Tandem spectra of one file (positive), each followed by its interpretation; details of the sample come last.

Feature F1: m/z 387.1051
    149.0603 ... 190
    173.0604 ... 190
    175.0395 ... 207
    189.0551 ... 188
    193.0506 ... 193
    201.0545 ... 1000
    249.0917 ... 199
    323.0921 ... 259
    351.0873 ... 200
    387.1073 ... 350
Unassigned. Eluted at 211 s.

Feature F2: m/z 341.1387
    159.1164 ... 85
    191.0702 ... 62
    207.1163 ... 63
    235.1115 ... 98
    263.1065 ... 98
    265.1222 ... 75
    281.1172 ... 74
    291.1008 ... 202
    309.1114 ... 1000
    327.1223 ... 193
Likely formula C20H20O5 ([M+H]+, ion C20H21O5+). Eluted at 242 s.

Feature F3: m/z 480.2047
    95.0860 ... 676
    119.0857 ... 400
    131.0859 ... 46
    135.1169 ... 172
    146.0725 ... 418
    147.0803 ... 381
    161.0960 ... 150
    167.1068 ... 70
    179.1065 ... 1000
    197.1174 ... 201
Ion formula probably C20H34NO12+. Eluted at 207 s.
Annotated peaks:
  197.1174 C11H17O3+
  179.1065 C11H15O2+
  167.1068 C10H15O2+
  161.0960 C11H13O+
  147.0803 C10H11O+
  146.0725 C10H10O+•
  135.1169 C10H15+
  131.0859 C10H11+
  119.0857 C9H11+
  95.0860 C7H11+

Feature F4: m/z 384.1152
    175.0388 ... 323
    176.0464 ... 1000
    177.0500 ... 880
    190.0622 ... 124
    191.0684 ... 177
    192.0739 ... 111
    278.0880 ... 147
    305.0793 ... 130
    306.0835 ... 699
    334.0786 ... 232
The ion is C21H19O7+. What was isolated is the M+1 isotope of that ion. Eluted at 246 s.

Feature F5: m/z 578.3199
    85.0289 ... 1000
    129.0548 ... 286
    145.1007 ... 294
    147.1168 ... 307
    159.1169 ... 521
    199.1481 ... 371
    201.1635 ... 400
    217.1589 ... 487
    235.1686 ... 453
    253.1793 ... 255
By mass alone: 159.1169 C12H15+, 147.1168 C11H15+, 129.0548 C6H9O3+, 85.0289 C4H5O2+. Eluted at 211 s.

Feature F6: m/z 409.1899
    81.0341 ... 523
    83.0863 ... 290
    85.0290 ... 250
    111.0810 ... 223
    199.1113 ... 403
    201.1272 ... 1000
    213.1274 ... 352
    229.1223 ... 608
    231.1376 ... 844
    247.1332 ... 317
Formula candidates: C19H29N4O4S+ (77% of fragment height). By mass alone: 111.0810 C7H11O+, 85.0290 C4H5O2+. Eluted at 162 s.

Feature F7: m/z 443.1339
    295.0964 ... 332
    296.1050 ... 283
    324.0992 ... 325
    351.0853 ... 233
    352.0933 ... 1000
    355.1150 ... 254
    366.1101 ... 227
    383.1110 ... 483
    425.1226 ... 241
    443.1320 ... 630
Ion formula probably C23H23O9+. Eluted at 219 s.

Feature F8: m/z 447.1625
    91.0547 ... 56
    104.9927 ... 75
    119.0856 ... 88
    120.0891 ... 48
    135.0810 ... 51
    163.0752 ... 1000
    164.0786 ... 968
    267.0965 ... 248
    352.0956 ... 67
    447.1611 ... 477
Ion formula probably C21H28NaO9+. Eluted at 192 s.

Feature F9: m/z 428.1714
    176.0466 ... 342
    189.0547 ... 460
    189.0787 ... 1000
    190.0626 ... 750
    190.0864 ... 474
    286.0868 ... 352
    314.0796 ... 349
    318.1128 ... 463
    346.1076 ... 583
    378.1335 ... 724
Probably not a sample metabolite as such: calcium adduct ion, CaC17H30N3O7+. Eluted at 225 s.

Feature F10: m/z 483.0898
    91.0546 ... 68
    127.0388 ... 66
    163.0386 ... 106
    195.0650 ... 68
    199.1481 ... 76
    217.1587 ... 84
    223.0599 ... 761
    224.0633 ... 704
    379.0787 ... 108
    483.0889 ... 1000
By mass alone: 127.0388 C6H7O3+, 91.0546 C7H7+. Eluted at 214 s.

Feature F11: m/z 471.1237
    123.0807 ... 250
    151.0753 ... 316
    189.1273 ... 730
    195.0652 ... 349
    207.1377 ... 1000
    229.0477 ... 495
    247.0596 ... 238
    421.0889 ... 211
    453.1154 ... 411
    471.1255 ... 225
By mass alone: 123.0807 C8H11O+. Eluted at 216 s.

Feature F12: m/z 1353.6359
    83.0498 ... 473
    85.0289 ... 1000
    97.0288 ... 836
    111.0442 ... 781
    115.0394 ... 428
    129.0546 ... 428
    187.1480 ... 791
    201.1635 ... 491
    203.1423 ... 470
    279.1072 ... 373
Ion formula probably C63H101O31+. Eluted at 227 s.
Annotated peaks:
  279.1072 C11H19O8+
  203.1423 C14H19O+
  201.1635 C15H21+
  187.1480 C14H19+
  129.0546 C6H9O3+
  115.0394 C5H7O3+
  111.0442 C6H7O2+
  97.0288 C5H5O2+
  85.0289 C4H5O2+
  83.0498 C5H7O+

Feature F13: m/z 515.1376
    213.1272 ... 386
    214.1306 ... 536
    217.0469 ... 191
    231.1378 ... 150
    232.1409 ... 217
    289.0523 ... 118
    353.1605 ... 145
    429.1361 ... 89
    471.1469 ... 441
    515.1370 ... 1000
Likely formula C20H28O14 ([M+Na]+, ion C20H28NaO14+). Eluted at 184 s.
Annotated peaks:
  515.1370 precursor
  471.1469 C19H28NaO12+
  429.1361 C17H26NaO11+
  353.1605 C18H25O7+
  231.1378 C15H19O2+
  217.0469 C10H10NaO4+
  213.1272 C15H17O+
Candidates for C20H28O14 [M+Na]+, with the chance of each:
  COC(=O)C1=COC(OC2OC(COC(=O)CC(=O)O)C(O)C(O)C2O)C2C1C(O)CC2(C)O (in silico) (0.15)
  not listed (0.85)

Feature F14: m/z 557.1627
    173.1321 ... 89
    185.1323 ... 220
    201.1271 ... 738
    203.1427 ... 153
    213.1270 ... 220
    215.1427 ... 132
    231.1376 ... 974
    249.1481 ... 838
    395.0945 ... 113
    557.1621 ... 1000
Formula candidates: C21H34O15P+ (96% of fragment height); C26H30NaO12+ (96% of fragment height). Top candidate: [M+H]+ of C21H33O15P. If C21H34O15P+: main product ions: 395.0945 C11H24O13P+, 249.1481 C15H21O3+, 231.1376 C15H19O2+, 215.1427 C15H19O+, 213.1270 C15H17O+, 203.1427 C14H19O+, 201.1271 C14H17O+, 185.1323 C14H17+, 173.1321 C13H17+. Eluted at 203 s.

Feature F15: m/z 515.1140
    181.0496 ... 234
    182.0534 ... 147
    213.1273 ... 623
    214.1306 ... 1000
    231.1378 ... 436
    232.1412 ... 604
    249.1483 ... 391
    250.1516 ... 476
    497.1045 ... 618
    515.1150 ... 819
Ion formula probably C23H24NaO12+. This ion alone may not settle the call. Eluted at 208 s.

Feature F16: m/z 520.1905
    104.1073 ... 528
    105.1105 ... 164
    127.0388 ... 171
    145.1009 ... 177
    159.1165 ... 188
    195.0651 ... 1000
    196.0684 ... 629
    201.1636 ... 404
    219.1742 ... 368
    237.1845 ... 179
By mass alone: 159.1165 C12H15+, 145.1009 C11H13+, 127.0388 C6H7O3+, 104.1073 C5H14NO+. Often a marker: 104.1073 (choline); isomers are possible. Eluted at 225 s.

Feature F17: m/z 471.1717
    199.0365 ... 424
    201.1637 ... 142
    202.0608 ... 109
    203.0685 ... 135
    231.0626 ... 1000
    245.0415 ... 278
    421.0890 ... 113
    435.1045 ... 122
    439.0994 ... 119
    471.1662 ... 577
Unknown. Eluted at 241 s.

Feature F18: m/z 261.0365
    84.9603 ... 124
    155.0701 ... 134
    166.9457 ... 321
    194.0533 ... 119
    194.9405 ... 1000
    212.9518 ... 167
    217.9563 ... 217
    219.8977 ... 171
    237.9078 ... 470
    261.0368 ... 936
Reads as inorganic or metal-containing ion. Eluted at 183 s.

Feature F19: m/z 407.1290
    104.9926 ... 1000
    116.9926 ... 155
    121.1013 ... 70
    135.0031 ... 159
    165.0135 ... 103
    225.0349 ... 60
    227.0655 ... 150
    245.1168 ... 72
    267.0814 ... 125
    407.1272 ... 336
Losses from the precursor: C6H12O6 to 227.0655. By mass alone: 121.1013 C9H13+. Eluted at 174 s.

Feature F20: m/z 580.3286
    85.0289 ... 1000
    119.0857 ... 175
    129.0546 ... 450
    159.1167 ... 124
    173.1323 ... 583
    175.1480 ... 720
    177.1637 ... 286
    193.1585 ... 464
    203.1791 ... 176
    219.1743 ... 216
Formula candidates: C31H50NO7S+ (96% of fragment height). By mass alone: 173.1323 C13H17+, 159.1167 C12H15+, 129.0546 C6H9O3+, 119.0857 C9H11+, 85.0289 C4H5O2+. Eluted at 201 s.

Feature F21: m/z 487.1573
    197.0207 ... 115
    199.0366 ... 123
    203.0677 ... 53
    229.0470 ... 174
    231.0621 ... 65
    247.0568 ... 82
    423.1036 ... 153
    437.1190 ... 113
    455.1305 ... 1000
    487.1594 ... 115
Ion formula probably C23H28NaO10+. Eluted at 249 s.
Annotated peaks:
  487.1594 precursor
  455.1305 C22H24NaO9+
  229.0470 C11H10NaO4+
  203.0677 C10H12NaO3+
  199.0366 C10H8NaO3+
  197.0207 C10H6NaO3+

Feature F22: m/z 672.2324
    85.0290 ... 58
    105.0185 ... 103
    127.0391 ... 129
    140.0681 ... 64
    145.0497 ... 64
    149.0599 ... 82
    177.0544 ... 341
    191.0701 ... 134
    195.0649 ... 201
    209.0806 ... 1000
Likely formula C26H38O19 ([M+NH4]+, ion C26H42NO19+). Eluted at 181 s.
Annotated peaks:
  209.0806 C11H13O4+
  195.0649 C10H11O4+
  191.0701 C11H11O3+
  177.0544 C10H9O3+
  149.0599 C9H9O2+
  145.0497 C6H9O4+
  127.0391 C6H7O3+
  105.0185 C3H5O4+
  85.0290 C4H5O2+

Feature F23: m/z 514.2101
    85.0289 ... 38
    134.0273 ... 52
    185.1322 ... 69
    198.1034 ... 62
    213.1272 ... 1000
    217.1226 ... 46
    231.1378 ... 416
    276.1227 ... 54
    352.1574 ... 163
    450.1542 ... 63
Likely formula C24H35NO9S ([M+H]+, ion C24H36NO9S+). A better scan would help confirm this. Eluted at 185 s.
Annotated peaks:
  352.1574 C18H26NO4S+
  276.1227 C15H18NO4+
  231.1378 C15H19O2+
  217.1226 C14H17O2+
  213.1272 C15H17O+
  185.1322 C14H17+
  134.0273 C4H8NO2S+

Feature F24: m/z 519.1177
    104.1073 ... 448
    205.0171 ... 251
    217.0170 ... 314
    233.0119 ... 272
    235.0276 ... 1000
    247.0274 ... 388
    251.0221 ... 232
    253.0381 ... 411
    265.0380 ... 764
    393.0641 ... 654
Formula candidates: C22H23N4O9S+ (97% of fragment height). By mass alone: 104.1073 C5H14NO+. Often a marker: 104.1073 (choline); isomers are possible. Eluted at 200 s.

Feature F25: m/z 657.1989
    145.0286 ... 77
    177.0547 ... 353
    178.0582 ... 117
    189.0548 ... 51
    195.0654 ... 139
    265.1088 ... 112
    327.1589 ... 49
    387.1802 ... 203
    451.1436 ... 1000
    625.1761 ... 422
No confident match or formula. Eluted at 218 s.

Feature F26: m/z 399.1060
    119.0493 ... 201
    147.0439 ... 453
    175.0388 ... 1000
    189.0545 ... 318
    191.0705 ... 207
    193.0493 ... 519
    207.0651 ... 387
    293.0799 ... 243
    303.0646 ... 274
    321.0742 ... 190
Ion formula probably C21H19O8+. Eluted at 201 s.
Annotated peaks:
  303.0646 C19H11O4+
  207.0651 C11H11O4+
  193.0493 C10H9O4+
  191.0705 C11H11O3+
  189.0545 C11H9O3+
  175.0388 C10H7O3+
  147.0439 C9H7O2+
  119.0493 C8H7O+

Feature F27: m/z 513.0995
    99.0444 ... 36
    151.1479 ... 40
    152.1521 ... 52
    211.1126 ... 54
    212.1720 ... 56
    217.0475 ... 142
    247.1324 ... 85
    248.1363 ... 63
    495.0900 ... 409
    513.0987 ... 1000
Ion formula probably C23H22NaO12+. Eluted at 221 s.
Annotated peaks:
  513.0987 precursor
  495.0900 C23H20NaO11+
  247.1324 C15H19O3+
  217.0475 C10H10NaO4+
  211.1126 C15H15O+
  99.0444 C5H7O2+

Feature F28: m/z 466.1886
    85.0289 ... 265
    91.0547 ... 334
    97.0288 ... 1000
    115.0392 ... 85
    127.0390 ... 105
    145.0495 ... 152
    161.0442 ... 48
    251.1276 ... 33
Ion formula probably C17H33NNaO12+. This ion alone may not settle the call. Eluted at 168 s.
Annotated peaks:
  161.0442 C6H9O5+
  145.0495 C6H9O4+
  127.0390 C6H7O3+
  115.0392 C5H7O3+
  97.0288 C5H5O2+
  91.0547 C7H7+
  85.0289 C4H5O2+

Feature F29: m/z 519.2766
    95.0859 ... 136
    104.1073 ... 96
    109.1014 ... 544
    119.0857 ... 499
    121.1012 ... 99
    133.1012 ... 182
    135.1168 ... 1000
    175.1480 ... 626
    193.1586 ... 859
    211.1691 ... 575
Formula candidates: C29H43O6S+ (90% of fragment height); C23H44NaO11+ (90% of fragment height); C32H40ClN2O2+ (91% of fragment height). By mass alone: 135.1168 C10H15+, 133.1012 C10H13+, 121.1012 C9H13+, 119.0857 C9H11+, 109.1014 C8H13+, 104.1073 C5H14NO+, 95.0859 C7H11+. Eluted at 208 s.

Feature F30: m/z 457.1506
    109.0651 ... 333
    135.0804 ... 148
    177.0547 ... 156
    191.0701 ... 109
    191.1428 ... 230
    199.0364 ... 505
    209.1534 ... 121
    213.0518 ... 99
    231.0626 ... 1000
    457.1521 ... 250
By mass alone: 135.0804 C9H11O+, 109.0651 C7H9O+. Eluted at 223 s.

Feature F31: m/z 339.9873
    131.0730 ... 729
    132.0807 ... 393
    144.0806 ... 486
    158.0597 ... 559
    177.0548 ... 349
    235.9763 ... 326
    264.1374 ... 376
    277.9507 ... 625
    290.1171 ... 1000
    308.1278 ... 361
Reads as inorganic or metal-containing ion. A better scan would help confirm this. Eluted at 166 s.

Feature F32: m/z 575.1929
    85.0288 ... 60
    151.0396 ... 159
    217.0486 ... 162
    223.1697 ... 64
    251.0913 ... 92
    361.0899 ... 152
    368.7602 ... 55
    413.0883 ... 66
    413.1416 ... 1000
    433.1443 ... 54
Ion formula probably C23H36NaO15+. A better scan would help confirm this. Eluted at 177 s.
Annotated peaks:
  413.1416 C17H26NaO10+
  251.0913 C13H15O5+
  223.1697 C14H23O2+
  151.0396 C8H7O3+
  85.0288 C4H5O2+

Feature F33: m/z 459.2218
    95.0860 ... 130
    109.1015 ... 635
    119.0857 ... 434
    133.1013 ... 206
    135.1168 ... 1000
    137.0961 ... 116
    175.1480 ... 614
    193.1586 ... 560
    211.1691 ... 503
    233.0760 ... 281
Tentatively CC1=CC(=O)CC(C)(C)C1CCC(C)OC1OC(COC(=O)CC(=O)O)C(O)C(O)C1O or a related isomer (C22H34O10, [M+H]+). Likely class: Fatty Acyls. Eluted at 220 s.
Annotated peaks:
  211.1691 C13H23O2+
  193.1586 C13H21O+
  175.1480 C13H19+
  137.0961 C9H13O+
  135.1168 C10H15+
  133.1013 C10H13+
  119.0857 C9H11+
  109.1015 C8H13+
  95.0860 C7H11+
Candidates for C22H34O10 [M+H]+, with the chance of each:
  CC1=CC(=O)CC(C)(C)C1CCC(C)OC1OC(COC(=O)CC(=O)O)C(O)C(O)C1O (0.68)
  not listed (0.32)

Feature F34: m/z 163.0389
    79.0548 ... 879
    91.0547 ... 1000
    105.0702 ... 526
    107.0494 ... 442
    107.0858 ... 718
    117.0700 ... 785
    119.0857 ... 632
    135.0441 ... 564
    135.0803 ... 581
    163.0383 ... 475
Likely formula C9H6O3 ([M+H]+, ion C9H7O3+). Eluted at 181 s.

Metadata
Organism or sample type: Stachytarpheta cayennensis
Acquired on: Q Exactive
This injection: method: C18 reverse phase, positive mode, Q Exactive; material: plant; latitude and longitude as deposited: 21.59 N, 157.96 W; extract: methanol-water (4:1)
Dataset: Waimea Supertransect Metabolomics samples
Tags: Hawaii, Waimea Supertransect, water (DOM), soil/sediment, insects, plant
